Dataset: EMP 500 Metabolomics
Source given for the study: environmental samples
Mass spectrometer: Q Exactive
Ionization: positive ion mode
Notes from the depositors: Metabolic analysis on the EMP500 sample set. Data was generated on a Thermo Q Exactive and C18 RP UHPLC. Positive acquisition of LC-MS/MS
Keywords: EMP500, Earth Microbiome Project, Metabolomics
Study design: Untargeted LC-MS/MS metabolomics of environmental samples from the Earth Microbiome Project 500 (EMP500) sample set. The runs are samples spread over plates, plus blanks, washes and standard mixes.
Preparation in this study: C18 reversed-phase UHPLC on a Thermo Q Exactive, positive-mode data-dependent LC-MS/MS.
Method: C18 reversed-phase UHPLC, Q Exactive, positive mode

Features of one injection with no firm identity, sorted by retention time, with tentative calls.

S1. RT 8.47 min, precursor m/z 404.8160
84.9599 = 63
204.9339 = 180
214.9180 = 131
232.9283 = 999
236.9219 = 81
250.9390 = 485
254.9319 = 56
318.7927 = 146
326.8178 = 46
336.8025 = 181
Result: Likely inorganic or metal-containing ion. Estimated probability 0.80.

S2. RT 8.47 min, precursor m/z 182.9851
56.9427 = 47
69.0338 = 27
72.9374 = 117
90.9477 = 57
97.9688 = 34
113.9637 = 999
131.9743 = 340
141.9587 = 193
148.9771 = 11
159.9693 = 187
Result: Likely inorganic or metal-containing ion. Estimated probability 0.80.

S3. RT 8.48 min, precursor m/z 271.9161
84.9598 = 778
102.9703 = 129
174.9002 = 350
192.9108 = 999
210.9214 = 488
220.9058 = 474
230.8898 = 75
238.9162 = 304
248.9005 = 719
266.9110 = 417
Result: Likely inorganic or metal-containing ion. Estimated probability 0.80.
